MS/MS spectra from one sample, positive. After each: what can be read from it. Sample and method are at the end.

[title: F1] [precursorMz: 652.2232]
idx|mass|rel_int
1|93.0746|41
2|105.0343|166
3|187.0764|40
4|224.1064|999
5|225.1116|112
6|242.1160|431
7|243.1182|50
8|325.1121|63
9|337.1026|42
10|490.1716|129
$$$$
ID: Best ion formula, uncertain: C30H38NO15+. Estimated probability 0.57. tR 2.7 min.
Fragment ions: m/z 105.0343 C7H5O+; m/z 224.1064 C15H14NO+; m/z 242.1160 C15H16NO2+; m/z 325.1121 C12H21O10+

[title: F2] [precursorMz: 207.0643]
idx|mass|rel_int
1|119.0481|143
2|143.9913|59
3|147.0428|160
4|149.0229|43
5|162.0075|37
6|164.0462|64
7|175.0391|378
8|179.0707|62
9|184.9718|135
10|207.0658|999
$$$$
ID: [M+H-H2O]+ of C11H12O5, probably Sinapic acid, COc1cc(C=CC(=O)O)cc(OC)c1O. Class: Cinnamic acids and derivatives. This scan alone may not settle the call. Estimated probability 0.78. tR 2.8 min.
Fragment ions: m/z 119.0481 C8H7O+ loss of C3H4O3; m/z 147.0428 C9H7O2+ coumaroyl acylium; m/z 149.0229 C8H5O3+ loss of C3H6O; m/z 175.0391 C10H7O3+ loss of CH4O; m/z 179.0707 C10H11O3+ loss of CO; m/z 207.0658 C11H11O4+ precursor
Chance of each structure for C11H12O5 [M+H-H2O]+: 0.78 Sinapic acid, COc1cc(C=CC(=O)O)cc(OC)c1O; 0.22 something else

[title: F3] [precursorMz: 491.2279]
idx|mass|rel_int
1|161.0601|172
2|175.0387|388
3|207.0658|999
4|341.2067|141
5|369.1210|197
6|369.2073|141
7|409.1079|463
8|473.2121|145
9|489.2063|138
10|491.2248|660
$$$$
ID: Best ion formula, uncertain: C26H35O9+. Estimated probability 0.81. tR 2.8 min.
Fragment ions: m/z 161.0601 C10H9O2+; m/z 175.0387 C10H7O3+; m/z 207.0658 C11H11O4+; m/z 341.2067 C22H29O3+ loss of C4H6O6; m/z 473.2121 C26H33O8+ loss of H2O; m/z 491.2248 C26H35O9+ precursor

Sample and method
Organism: Citrus sinensis
MS platform: maXis 4G
Preparation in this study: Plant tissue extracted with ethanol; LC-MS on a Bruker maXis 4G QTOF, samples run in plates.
Strain: Hamlin
Material: Roots
Study: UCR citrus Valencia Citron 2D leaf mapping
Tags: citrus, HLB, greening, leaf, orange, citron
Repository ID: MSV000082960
